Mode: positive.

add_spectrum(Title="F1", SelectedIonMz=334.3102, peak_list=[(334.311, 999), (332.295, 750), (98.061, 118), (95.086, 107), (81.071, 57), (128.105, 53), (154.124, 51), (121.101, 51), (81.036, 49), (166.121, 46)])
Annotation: The ion is C22H40NO+. Eluted at 548 s.

add_spectrum(Title="F2", SelectedIonMz=689.5956, peak_list=[(356.291, 999, "C22H39NNaO+"), (354.278, 171, "C24H36NO+"), (357.295, 170), (358.299, 42), (355.290, 27), (687.465, 27)])
Annotation: A weak lead: FA 18:3 amide of isobutylamine, C22H39NO, [2M+Na]+. This ion alone may not settle the call. (p = 0.63). Eluted at 545 s.

add_spectrum(Title="F3", SelectedIonMz=336.3264, peak_list=[(336.327, 999, "precursor"), (280.264, 101), (154.122, 41, "C9H16NO+"), (109.100, 37, "C8H13+"), (98.059, 34, "C5H8NO+"), (95.085, 22, "C7H11+"), (112.075, 20, "C6H10NO+"), (182.157, 19), (263.240, 19), (281.265, 16)])
Annotation: The ion is C22H42NO+. (p = 0.98). Eluted at 572 s.

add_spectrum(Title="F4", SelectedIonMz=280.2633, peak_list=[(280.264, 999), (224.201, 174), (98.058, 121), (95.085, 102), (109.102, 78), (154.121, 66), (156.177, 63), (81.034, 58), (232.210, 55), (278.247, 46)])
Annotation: Likely the lipid FA 14:2 amide of isobutylamine (C18H33NO, [M+H]+). Eluted at 499 s.

add_spectrum(Title="F5", SelectedIonMz=601.4271, peak_list=[(221.154, 999, "C14H21O2+"), (165.091, 420, "C10H13O2+"), (203.144, 290), (340.240, 204), (181.119, 180), (151.076, 149), (440.290, 135, "C28H40O4+•"), (222.157, 135), (287.201, 131), (352.234, 128)])
Annotation: Ion formula probably C40H57O4+. (p = 0.79). Eluted at 547 s.

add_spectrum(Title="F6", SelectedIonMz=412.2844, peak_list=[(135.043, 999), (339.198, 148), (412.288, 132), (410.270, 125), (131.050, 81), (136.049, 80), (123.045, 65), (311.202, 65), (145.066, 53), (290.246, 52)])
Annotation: Unknown. Eluted at 514 s.

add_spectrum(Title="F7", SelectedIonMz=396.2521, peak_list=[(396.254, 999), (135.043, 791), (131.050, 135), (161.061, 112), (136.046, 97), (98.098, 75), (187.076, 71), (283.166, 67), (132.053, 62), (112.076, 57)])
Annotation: Low-mass fragments fit 112.076 C6H10NO+. Eluted at 497 s.

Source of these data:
Source given for the study: food metagenome
MS platform: maXis
Preparation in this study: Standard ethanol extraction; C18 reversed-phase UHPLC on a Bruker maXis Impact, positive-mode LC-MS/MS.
Extract: ethanol
Method: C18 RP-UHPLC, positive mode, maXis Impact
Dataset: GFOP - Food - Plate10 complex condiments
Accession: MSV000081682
